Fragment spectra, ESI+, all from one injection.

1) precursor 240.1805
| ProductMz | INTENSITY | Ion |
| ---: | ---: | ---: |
| 195.1229 | 999 | C8H19O5+ (loss of C2H7N) |
| 89.0604 | 511 | C4H9O2+ (loss of C6H17NO3) |
| 133.0861 | 299 |  |
| 107.0708 | 56 | C4H11O3+ (piece *OCCOCCO) |
| 151.0966 | 52 | C6H15O4+ (piece *OCCOCCOCCO) |
| 177.1124 | 34 |  |
Interpretation: Likely 3,6,9,12-Tetraoxatetradecan-1-ol, CCOCCOCCOCCOCCO (C10H22O5, [M+NH4]+). Elutes at 1.8 min.
Ranked candidates for C10H22O5 [M+NH4]+: 3,6,9,12-Tetraoxatetradecan-1-ol, CCOCCOCCOCCOCCO (73%); other (27%)

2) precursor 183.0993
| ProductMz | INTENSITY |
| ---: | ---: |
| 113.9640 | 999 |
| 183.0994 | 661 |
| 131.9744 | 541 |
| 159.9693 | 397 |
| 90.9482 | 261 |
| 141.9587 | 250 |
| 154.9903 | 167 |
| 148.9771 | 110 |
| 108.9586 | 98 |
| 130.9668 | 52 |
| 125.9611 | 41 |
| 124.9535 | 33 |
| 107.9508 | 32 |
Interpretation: Likely inorganic or metal-containing ion. Elutes at 2.3 min.

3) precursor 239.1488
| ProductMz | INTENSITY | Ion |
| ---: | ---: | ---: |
| 89.0603 | 999 | C4H9O2+ (piece *CCOCCO) |
| 133.0861 | 416 | C6H13O3+ (piece *CCOCCOCCO) |
| 216.0544 | 113 |  |
| 239.1490 | 103 | precursor |
| 84.9604 | 53 |  |
| 177.1123 | 52 | C8H17O4+ (piece *CCOCCOCCOCCO) |
| 234.0641 | 33 |  |
| 151.0974 | 31 |  |
Interpretation: Likely pentaethylene glycol, OCCOCCOCCOCCOCCO (C10H22O6, [M+H]+). Elutes at 2.4 min.
Ranked candidates for C10H22O6 [M+H]+: pentaethylene glycol, OCCOCCOCCOCCOCCO (84%); other (16%)

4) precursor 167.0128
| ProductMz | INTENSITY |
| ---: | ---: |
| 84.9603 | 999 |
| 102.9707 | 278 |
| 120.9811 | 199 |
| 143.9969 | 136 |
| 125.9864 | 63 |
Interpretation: Likely inorganic or metal-containing ion. Elutes at 2.5 min.

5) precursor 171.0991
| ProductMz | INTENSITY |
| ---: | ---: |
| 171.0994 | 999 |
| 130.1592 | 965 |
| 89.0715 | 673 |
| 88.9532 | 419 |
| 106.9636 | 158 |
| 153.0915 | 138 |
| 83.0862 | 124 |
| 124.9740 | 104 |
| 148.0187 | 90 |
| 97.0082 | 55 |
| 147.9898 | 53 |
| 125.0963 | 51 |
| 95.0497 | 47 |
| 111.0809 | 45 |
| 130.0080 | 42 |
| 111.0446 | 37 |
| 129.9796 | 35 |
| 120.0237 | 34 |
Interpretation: Best ion formula, uncertain: C7H16NaO3+. Another ion of the same compound would help confirm this. Much of the strong signal is not assigned to this ion. Elutes at 3.0 min.

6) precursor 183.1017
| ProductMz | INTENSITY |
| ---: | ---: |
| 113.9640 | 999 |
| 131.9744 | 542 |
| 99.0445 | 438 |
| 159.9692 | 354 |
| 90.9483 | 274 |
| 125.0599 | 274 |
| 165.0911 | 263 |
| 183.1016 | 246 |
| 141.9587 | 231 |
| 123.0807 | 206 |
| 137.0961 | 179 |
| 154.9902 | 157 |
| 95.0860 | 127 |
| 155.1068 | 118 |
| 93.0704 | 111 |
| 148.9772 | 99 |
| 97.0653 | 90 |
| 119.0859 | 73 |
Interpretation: Best ion formula, uncertain: C10H15O3+. Much of the strong signal is not assigned to this ion. Elutes at 3.0 min.

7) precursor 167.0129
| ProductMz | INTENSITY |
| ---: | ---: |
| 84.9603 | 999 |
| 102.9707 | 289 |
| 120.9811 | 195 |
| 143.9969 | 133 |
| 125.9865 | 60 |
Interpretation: Likely inorganic or metal-containing ion. Elutes at 3.2 min.

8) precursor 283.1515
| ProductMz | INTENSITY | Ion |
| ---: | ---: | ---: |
| 283.1516 | 999 | precursor |
| 265.1410 | 239 | C13H22NaO4+ (loss of H2O) |
| 265.1997 | 23 |  |
Interpretation: C13H24NaO5+; most likely C13H24O5 as [M+Na]+. No structure assigned. This scan alone may not settle the call. Elutes at 3.8 min.

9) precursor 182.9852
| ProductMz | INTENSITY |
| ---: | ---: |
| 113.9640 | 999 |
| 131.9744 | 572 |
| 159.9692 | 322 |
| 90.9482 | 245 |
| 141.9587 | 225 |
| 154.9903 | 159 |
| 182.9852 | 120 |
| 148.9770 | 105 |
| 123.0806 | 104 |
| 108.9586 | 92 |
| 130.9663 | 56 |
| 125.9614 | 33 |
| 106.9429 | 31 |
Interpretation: Likely inorganic or metal-containing ion. Elutes at 3.8 min.

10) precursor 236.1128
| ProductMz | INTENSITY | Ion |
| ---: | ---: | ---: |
| 159.0653 | 999 | C7H11O4+ (loss of C2H7NO2) |
| 148.1122 | 118 |  |
| 117.0551 | 41 | C5H9O3+ (loss of C4H9NO3) |
| 204.1385 | 33 |  |
| 113.0604 | 32 |  |
Interpretation: [M+NH4]+ of C9H14O6; best candidate, uncertain: triacetin, CC(=O)OCC(COC(C)=O)OC(C)=O. Elutes at 3.9 min.
Ranked candidates for C9H14O6 [M+NH4]+: triacetin, CC(=O)OCC(COC(C)=O)OC(C)=O (58%); other (42%)

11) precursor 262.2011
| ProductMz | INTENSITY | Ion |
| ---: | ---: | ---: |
| 167.1068 | 999 | C10H15O2+ (loss of C3H13NO2) |
| 85.0654 | 621 | C5H9O+ (loss of C8H19NO3) |
| 185.1172 | 264 | C10H17O3+ (loss of C3H11NO) |
| 90.9772 | 237 |  |
| 245.1022 | 201 |  |
| 133.0861 | 165 | C6H13O3+ (loss of C7H15NO) |
| 89.0602 | 107 | C4H9O2+ (loss of C9H19NO2) |
| 121.1014 | 103 | C9H13+ (loss of C4H15NO4) |
| 149.0966 | 98 | C10H13O+ (loss of C3H15NO3) |
| 113.0598 | 70 | C6H9O2+ (loss of C7H19NO2) |
| 109.0651 | 66 | C7H9O+ (loss of C6H19NO3) |
| 107.0858 | 60 | C8H11+ (loss of C5H17NO4) |
| 199.1330 | 57 | C11H19O3+ (loss of C2H9NO) |
| 88.0762 | 43 |  |
| 123.0813 | 40 |  |
| 131.0847 | 37 |  |
| 139.1118 | 37 |  |
| 218.1910 | 34 |  |
Interpretation: C13H28NO4+; most likely C13H24O4 as [M+NH4]+. No structure assigned. Elutes at 4.1 min.

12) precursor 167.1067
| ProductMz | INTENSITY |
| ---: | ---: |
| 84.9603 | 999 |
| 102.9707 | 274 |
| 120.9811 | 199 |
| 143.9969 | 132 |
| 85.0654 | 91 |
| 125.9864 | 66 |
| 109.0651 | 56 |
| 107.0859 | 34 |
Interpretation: Best ion formula, uncertain: C10H15O2+. Much of the strong signal is not assigned to this ion. Elutes at 4.2 min.

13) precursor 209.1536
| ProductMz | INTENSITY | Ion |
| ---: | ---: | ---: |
| 84.9603 | 999 |  |
| 209.1528 | 725 | precursor |
| 139.1117 | 606 | C9H15O+ (loss of C4H6O) |
| 163.1481 | 414 | C12H19+ (loss of CH2O2) |
| 133.1013 | 398 | C10H13+ (loss of C3H8O2) |
| 123.0807 | 364 | C8H11O+ (loss of C5H10O) |
| 125.0963 | 327 | C8H13O+ (loss of C5H8O) |
| 143.9970 | 302 |  |
| 123.1171 | 290 | C9H15+ (loss of C4H6O2) |
| 107.0860 | 288 | C8H11+ (loss of C5H10O2) |
| 191.1430 | 279 | C13H19O+ (loss of H2O) |
| 102.9706 | 252 |  |
| 173.1326 | 247 | C13H17+ (loss of 2 H2O) |
| 99.0810 | 220 | C6H11O+ (loss of C7H10O) |
| 145.0004 | 209 |  |
| 81.0705 | 204 | C6H9+ (loss of C7H12O2) |
| 93.0705 | 190 | C7H9+ (loss of C6H12O2) |
| 121.1014 | 189 | C9H13+ (loss of C4H8O2) |
Interpretation: C13H21O2+; most likely C13H20O2 as [M+H]+. No structure assigned. Elutes at 4.2 min.
Ranked candidates for C13H20O2 [M+H]+: CC(=O)C=CC12OC1(C)CCCC2(C)C (17%); other (83%)

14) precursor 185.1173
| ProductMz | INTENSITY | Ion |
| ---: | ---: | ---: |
| 84.9603 | 999 |  |
| 85.0654 | 780 | C5H9O+ (loss of C5H8O2) |
| 109.0652 | 378 | C7H9O+ (loss of C3H8O2) |
| 185.1159 | 360 | precursor |
| 167.1068 | 274 | C10H15O2+ (loss of H2O) |
| 143.9969 | 248 |  |
| 107.0860 | 237 | C8H11+ (loss of C2H6O3) |
| 102.9707 | 235 |  |
| 162.0075 | 200 |  |
| 125.0963 | 181 | C8H13O+ (loss of C2H4O2) |
| 120.9811 | 175 |  |
| 121.1014 | 144 | C9H13+ (loss of CH2O2 + H2O) |
| 149.0962 | 142 | C10H13O+ (loss of 2 H2O) |
| 131.0857 | 118 | C10H11+ (loss of 3 H2O) |
| 81.0705 | 118 | C6H9+ (loss of C4H8O3) |
| 139.1119 | 93 | C9H15O+ (loss of CH2O2) |
| 125.9863 | 84 |  |
| 97.1017 | 64 | C7H13+ (loss of C3H4O3) |
Interpretation: C10H17O3+; most likely C10H16O3 as [M+H]+. No structure assigned. Elutes at 4.2 min.

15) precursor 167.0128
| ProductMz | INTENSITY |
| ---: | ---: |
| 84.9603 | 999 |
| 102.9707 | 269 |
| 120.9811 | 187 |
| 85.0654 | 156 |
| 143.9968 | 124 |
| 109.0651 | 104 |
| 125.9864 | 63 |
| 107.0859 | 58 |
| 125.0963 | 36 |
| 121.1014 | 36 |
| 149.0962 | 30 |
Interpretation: Likely inorganic or metal-containing ion. Elutes at 4.2 min.

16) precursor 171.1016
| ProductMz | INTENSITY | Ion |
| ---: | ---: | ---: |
| 111.0808 | 999 | C7H11O+ (loss of C2H4O2) |
| 125.0963 | 848 | C8H13O+ (loss of CH2O2) |
| 89.0715 | 764 |  |
| 88.9531 | 418 |  |
| 83.0861 | 392 | C6H11+ (loss of C3H4O3) |
| 107.0859 | 358 | C8H11+ (loss of CH2O2 + H2O) |
| 153.0911 | 304 | C9H13O2+ (loss of H2O) |
| 93.0704 | 293 | C7H9+ (loss of C2H6O3) |
| 171.1009 | 155 | precursor |
| 106.9636 | 149 |  |
| 124.9739 | 90 |  |
| 148.0186 | 79 |  |
| 147.9896 | 59 |  |
| 97.0653 | 57 | C6H9O+ (loss of C3H6O2) |
| 97.0081 | 51 |  |
| 120.0239 | 47 |  |
| 130.0081 | 39 |  |
| 153.1275 | 34 |  |
Interpretation: C9H15O3+; most likely C9H14O3 as [M+H]+. No structure assigned. Elutes at 4.2 min.

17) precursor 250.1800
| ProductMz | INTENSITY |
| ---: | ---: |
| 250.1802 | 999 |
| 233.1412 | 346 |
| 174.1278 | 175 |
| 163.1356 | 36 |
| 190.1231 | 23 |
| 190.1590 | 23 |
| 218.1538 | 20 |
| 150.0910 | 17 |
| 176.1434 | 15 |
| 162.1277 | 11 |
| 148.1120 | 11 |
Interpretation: The ion is C15H24NO2+. Elutes at 4.3 min.

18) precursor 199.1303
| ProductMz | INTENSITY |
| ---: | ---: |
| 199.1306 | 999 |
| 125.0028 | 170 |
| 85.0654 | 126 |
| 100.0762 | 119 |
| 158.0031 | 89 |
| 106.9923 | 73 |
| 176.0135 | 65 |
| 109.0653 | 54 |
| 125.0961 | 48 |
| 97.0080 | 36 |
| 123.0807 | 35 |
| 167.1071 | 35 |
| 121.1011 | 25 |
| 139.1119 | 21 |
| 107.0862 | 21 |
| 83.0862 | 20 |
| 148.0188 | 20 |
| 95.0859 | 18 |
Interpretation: By mass alone: 125.0961 C8H13O+, 123.0807 C8H11O+. No formula scored well. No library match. Elutes at 4.3 min.

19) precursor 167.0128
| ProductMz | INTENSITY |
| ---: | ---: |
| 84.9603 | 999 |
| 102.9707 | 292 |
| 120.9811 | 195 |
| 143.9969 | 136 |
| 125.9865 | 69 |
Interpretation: Likely inorganic or metal-containing ion. Elutes at 4.7 min.

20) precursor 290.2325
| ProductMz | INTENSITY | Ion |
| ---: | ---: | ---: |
| 227.1642 | 999 | C13H23O3+ (loss of C2H9NO) |
| 127.1119 | 808 | C8H15O+ (loss of C7H17NO3) |
| 109.1016 | 698 | C8H13+ (loss of C7H19NO4) |
| 209.1537 | 486 | C13H21O2+ (loss of C2H11NO2) |
| 151.1118 | 127 | C10H15O+ (loss of C5H17NO3) |
| 191.1432 | 114 | C13H19O+ (loss of C2H13NO3) |
| 149.1322 | 94 | C11H17+ (loss of C4H15NO4) |
| 123.0807 | 88 | C8H11O+ (loss of C7H21NO3) |
| 173.1327 | 84 | C13H17+ (loss of C2H15NO4) |
| 167.1433 | 83 |  |
| 133.1012 | 51 | C10H13+ (loss of C5H19NO4) |
| 107.0860 | 46 | C8H11+ (loss of C7H21NO4) |
| 99.0809 | 34 |  |
| 121.1018 | 32 |  |
| 127.0760 | 32 |  |
| 99.0446 | 32 |  |
Interpretation: Best ion formula, uncertain: C15H32NO4+. Elutes at 4.8 min.

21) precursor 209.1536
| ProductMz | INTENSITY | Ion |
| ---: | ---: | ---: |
| 84.9603 | 999 |  |
| 123.0807 | 918 | C8H11O+ (loss of C5H10O) |
| 151.1119 | 577 | C10H15O+ (loss of C3H6O) |
| 109.1015 | 478 | C8H13+ (loss of C5H8O2) |
| 209.1528 | 441 | precursor |
| 143.9969 | 359 |  |
| 133.1015 | 320 | C10H13+ (loss of C3H8O2) |
| 99.0445 | 251 | C5H7O2+ (loss of C8H14) |
| 102.9706 | 249 |  |
| 145.0009 | 211 |  |
| 149.1327 | 211 | C11H17+ (loss of C2H4O2) |
| 191.1431 | 192 | C13H19O+ (loss of H2O) |
| 167.1428 | 166 | C11H19O+ (loss of C2H2O) |
| 173.1326 | 162 | C13H17+ (loss of 2 H2O) |
| 121.1015 | 161 | C9H13+ (loss of C4H8O2) |
| 99.0810 | 152 | C6H11O+ (loss of C7H10O) |
| 120.9810 | 152 |  |
| 93.0704 | 149 | C7H9+ (loss of C6H12O2) |
Interpretation: C13H21O2+; most likely C13H20O2 as [M+H]+. No structure assigned. This scan alone may not settle the call. Elutes at 4.8 min.
Ranked candidates for C13H20O2 [M+H]+: CC(=O)C=CC12OC1(C)CCCC2(C)C (9%); CC(=O)C=CC1C(C)=CC(O)CC1(C)C (5%); other (86%)

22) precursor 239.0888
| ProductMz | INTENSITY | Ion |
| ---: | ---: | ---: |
| 239.0893 | 999 | precursor |
| 123.0807 | 152 | C8H11O+ (loss of C2H5NaO4) |
| 221.1085 | 62 |  |
| 121.1012 | 39 | C9H13+ (loss of CH3NaO5) |
| 162.0736 | 38 |  |
| 207.1493 | 34 |  |
| 181.1230 | 30 |  |
| 160.0683 | 28 |  |
| 107.0854 | 25 | C8H11+ (loss of C2H5NaO5) |
| 163.0757 | 25 | C10H11O2+ (loss of H5NaO3) |
| 105.0703 | 19 | C8H9+ (loss of C2H7NaO5) |
| 90.9775 | 17 |  |
Interpretation: Best ion formula, uncertain: C10H16NaO5+. Another ion of the same compound would help confirm this. Elutes at 4.8 min.

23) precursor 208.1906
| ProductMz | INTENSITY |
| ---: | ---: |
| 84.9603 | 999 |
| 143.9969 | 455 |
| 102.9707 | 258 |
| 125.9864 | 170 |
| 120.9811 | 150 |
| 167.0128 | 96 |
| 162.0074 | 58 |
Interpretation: Best ion formula, uncertain: C10H26NO3+. This spectrum alone may not be enough to confirm it. Much of the strong signal is not assigned to this ion. Elutes at 4.8 min.

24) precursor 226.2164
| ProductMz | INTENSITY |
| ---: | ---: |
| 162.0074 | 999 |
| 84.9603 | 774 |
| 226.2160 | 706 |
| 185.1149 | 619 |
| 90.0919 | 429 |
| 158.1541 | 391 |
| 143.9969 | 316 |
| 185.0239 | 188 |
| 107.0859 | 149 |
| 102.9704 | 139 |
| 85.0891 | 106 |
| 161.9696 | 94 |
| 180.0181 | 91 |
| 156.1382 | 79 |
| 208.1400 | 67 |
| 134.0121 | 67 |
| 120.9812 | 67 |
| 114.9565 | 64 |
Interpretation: The ion is C14H28NO+. This scan alone may not settle the call. Much of the strong signal is not assigned to this ion. Elutes at 4.8 min.

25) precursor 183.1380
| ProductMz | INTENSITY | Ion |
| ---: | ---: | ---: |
| 113.9640 | 999 |  |
| 123.1171 | 956 | C9H15+ (loss of C2H4O2) |
| 95.0860 | 609 | C7H11+ (loss of C4H8O2) |
| 131.9744 | 599 |  |
| 141.1274 | 383 | C9H17O+ (loss of C2H2O) |
| 159.9692 | 353 |  |
| 125.0963 | 284 | C8H13O+ (loss of C3H6O) |
| 90.9482 | 267 |  |
| 141.9586 | 255 |  |
| 89.0603 | 212 |  |
| 154.9903 | 199 |  |
| 81.0704 | 124 | C6H9+ (loss of C5H10O2) |
| 107.0860 | 116 | C8H11+ (loss of C3H8O2) |
| 148.9769 | 112 |  |
| 165.1277 | 106 | C11H17O+ (loss of H2O) |
| 183.1380 | 91 | precursor |
| 121.1015 | 88 | C9H13+ (loss of C2H6O2) |
| 108.9587 | 81 |  |
Interpretation: C11H19O2+; most likely C11H18O2 as [M+H]+. No structure assigned. Elutes at 4.9 min.

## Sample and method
Source given for the study: environmental samples
Instrument: Q Exactive
Preparation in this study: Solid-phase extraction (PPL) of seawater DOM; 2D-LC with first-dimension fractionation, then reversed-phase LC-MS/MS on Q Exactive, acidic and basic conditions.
Setting: surface seawater, pier
Material: seawater dissolved organic matter
Method: acidic mobile phase
Title: 2D-DOM I
Keywords: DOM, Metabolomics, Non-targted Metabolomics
